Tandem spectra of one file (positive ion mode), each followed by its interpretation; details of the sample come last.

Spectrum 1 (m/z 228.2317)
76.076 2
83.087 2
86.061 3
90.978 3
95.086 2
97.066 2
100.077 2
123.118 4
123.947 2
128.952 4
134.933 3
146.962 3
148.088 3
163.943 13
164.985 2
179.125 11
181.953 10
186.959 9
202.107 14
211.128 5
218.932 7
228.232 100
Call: Reads as inorganic or metal-containing ion. This scan alone may not settle the call. (p = 0.78). Retention 1.9 min.

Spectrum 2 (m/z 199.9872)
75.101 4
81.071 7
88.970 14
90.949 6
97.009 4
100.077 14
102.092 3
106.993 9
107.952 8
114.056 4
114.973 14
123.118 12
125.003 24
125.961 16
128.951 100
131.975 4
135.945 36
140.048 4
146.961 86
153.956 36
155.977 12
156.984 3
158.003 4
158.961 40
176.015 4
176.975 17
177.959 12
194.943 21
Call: Reads as inorganic or metal-containing ion. (p = 0.80). Retention 1.8 min.

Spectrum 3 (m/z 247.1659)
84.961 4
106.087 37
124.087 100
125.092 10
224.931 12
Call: Possibly a dimer of the ion at 124.087. Small ions: 124.087 C6H10N3+, 106.087 C4H12NO2+. No formula scored well. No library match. Retention 1.9 min.

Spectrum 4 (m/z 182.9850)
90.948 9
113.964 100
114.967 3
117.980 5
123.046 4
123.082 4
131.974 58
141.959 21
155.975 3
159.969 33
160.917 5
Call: Reads as inorganic or metal-containing ion. (p = 0.80). Retention 1.8 min.

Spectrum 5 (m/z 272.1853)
81.070 6 C6H9+
84.081 5 C5H10N+
84.961 1
90.056 3 C3H8NO2+
95.087 2
100.077 2
115.039 5 C5H7O3+
123.117 26 C9H15+
124.120 3
133.051 2
140.143 8 C9H18N+
150.104 1
156.140 1
192.913 2
210.925 2
232.930 1
248.903 1
272.185 100 C14H26NO4+ (precursor)
Call: [M+H]+ of C14H25NO4; a weak lead is COC(=O)CCC(=O)OC1CC(C)(C)NC(C)(C)C1 or something close to it. (p = 0.50). Retention 1.9 min.
Structure candidates for C14H25NO4 [M+H]+, most likely first: COC(=O)CCC(=O)OC1CC(C)(C)NC(C)(C)C1 0.24; CC1(C)CC(OC(=O)CCCC(=O)O)CC(C)(C)N1 0.24; something else 0.52

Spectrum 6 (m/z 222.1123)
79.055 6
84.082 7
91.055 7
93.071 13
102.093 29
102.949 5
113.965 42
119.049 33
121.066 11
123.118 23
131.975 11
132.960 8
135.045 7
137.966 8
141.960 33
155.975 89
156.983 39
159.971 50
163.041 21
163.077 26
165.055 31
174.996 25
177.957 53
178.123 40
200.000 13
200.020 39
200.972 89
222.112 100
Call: Composition C12H16NO3+; not identified further. This scan alone may not settle the call. Some main peaks are unassigned, so the spectrum may be mixed. Retention 1.8 min.

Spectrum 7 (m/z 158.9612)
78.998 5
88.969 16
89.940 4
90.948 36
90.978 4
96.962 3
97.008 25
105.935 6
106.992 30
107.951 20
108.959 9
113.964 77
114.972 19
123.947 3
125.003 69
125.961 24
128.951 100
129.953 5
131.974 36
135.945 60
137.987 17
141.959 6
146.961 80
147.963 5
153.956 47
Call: Reads as inorganic or metal-containing ion. (p = 0.80). Retention 1.8 min.

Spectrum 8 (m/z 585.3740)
81.070 4 C6H9+
84.081 13 C5H10N+
102.092 100 C5H12NO+
103.095 5
123.117 18 C9H15+
128.107 6 C7H14NO+
145.049 4
184.169 6 C11H22NO+
202.107 36 C9H16NO4+
203.111 3
284.185 17
285.188 3
302.196 5
385.269 11
402.212 5
585.374 89 C30H53N2O9+ (precursor)
Call: Best ion formula, uncertain: C30H53N2O9+. (p = 0.69). Retention 2.0 min.
Structure candidates for C30H52N2O9 [M+H]+, most likely first: CC1(C)CC(OC(=O)CCC(=O)OC2CC(C)(C)N(CCOC(=O)CCC(=O)O)C(C)(C)C2)CC(C)(C)N1CCO (in silico) 0.10; something else 0.90

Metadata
Species: Homo sapiens
Acquired on: Q Exactive
Preparation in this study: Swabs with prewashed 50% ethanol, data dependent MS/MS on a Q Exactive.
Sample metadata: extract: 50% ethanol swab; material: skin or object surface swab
Title: MS Group 4 Person 4.1 through 4.4
